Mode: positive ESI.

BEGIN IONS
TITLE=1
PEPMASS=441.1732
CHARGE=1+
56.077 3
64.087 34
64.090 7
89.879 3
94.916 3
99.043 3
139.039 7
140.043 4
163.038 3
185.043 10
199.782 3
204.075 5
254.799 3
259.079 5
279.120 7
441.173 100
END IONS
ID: Small ions: 139.039 C7H7O3+. Elutes at 1.5 min.

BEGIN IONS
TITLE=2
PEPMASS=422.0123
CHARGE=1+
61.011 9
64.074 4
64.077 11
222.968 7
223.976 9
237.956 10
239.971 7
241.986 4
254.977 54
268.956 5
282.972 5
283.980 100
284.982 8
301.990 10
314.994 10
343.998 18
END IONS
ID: Likely inorganic or metal-containing ion. (p = 0.80). Elutes at 1.6 min.

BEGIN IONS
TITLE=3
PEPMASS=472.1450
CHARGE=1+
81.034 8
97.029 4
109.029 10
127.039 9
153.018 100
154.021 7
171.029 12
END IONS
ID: Small ions: 127.039 C6H7O3+, 109.029 C6H5O2+, 81.034 C5H5O+. Elutes at 1.3 min.

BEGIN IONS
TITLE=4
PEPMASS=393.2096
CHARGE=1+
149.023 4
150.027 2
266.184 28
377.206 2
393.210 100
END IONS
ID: Unassigned. Elutes at 1.6 min.

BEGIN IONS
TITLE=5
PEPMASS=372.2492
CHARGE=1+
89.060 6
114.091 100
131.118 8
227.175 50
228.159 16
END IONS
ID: Small ions: 114.091 C6H12NO+, 89.060 C4H9O2+. Elutes at 1.6 min.

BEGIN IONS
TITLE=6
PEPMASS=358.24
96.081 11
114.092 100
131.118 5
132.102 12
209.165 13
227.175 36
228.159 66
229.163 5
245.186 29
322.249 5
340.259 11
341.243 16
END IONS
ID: Small ions: 114.092 C6H12NO+, 96.081 C6H10N+. Elutes at 1.4 min.

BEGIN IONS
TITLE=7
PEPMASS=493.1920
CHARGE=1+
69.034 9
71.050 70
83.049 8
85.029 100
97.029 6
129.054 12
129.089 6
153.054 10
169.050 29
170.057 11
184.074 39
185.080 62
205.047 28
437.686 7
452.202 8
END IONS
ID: Small ions: 97.029 C5H5O2+, 85.029 C4H5O2+, 83.049 C5H7O+, 71.050 C4H7O+, 69.034 C4H5O+. Elutes at 1.5 min.

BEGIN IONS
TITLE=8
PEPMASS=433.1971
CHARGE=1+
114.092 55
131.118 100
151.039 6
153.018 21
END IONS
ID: Small ions: 114.092 C6H12NO+. Elutes at 1.4 min.

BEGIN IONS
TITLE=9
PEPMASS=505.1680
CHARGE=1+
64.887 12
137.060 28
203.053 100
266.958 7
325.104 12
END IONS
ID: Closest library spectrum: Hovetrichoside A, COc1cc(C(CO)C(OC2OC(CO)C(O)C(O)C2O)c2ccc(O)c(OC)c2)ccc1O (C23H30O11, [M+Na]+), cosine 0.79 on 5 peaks; too weak to name it. Elutes at 1.4 min.

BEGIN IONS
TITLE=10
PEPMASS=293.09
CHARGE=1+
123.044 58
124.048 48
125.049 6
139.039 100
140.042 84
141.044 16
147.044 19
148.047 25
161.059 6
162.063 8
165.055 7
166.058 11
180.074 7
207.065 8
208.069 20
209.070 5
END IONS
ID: Small ions: 123.044 C7H7O2+. Elutes at 1.6 min.

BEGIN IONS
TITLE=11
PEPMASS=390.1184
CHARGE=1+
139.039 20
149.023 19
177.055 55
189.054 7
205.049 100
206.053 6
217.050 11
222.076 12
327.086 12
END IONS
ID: Unassigned. Elutes at 1.5 min.

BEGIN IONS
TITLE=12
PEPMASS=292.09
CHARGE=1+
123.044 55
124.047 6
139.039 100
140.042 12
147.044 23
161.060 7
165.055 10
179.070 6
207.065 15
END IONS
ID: [M+H]+ of C15H14O6, probably epicatechin, Oc1cc(O)c2c(c1)OC(c1ccc(O)c(O)c1)C(O)C2. Class: Flavonoids. The selected precursor is its M+1 isotope peak. (p = 0.77). Elutes at 1.5 min.

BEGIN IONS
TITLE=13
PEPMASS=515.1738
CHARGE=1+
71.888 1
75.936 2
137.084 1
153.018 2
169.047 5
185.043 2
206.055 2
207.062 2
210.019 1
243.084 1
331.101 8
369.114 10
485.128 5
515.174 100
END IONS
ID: Unassigned. Elutes at 1.5 min.

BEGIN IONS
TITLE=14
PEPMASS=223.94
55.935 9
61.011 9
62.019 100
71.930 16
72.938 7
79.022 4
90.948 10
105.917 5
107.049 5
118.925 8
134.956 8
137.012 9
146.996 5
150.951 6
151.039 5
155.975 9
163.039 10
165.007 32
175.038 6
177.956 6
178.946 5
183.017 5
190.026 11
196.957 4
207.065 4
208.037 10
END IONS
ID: Likely inorganic or metal-containing ion. This scan alone may not settle the call. (p = 0.78). Elutes at 1.5 min.

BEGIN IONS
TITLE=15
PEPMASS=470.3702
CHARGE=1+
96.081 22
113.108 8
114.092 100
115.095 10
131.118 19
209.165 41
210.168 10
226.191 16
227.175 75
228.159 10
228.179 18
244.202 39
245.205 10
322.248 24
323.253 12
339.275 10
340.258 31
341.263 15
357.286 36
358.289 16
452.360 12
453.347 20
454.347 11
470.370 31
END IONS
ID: Small ions: 114.092 C6H12NO+, 113.108 C6H13N2+, 96.081 C6H10N+. Elutes at 1.4 min.

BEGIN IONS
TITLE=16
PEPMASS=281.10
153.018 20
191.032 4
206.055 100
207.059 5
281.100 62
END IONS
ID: Unassigned. Elutes at 1.4 min.

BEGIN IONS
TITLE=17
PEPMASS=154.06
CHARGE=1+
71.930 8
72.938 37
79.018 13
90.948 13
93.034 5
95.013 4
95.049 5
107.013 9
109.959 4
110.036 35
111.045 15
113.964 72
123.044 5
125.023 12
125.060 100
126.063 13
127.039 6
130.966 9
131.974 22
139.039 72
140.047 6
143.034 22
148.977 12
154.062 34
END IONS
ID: Small ions: 111.045 C6H7O2+, 79.018 C5H3O+. Elutes at 1.5 min.

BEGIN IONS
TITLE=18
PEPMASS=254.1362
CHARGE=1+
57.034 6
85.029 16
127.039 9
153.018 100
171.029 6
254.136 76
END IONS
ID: Small ions: 85.029 C4H5O2+, 57.034 C3H5O+. Elutes at 1.4 min.

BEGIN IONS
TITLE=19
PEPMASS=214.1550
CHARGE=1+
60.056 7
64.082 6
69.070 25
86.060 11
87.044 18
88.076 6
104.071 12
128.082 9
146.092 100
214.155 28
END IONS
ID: Small ions: 146.092 C5H12N3O2+, 128.082 C5H10N3O+, 104.071 C4H10NO2+, 88.076 C4H10NO+, 87.044 C4H7O2+, 86.060 C4H8NO+, 69.070 C5H9+. Elutes at 1.5 min.

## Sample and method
Species: Euphorbiaceae
Instrument: Q-Exactive Plus
Preparation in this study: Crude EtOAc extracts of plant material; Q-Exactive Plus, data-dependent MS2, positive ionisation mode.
Setting: New Caledonia
Material: plant crude extract
Method: Q-Exactive Plus, ddMS2, positive mode
Extract: ethyl acetate
Title: New Caledonian Euphorbiaceae part1
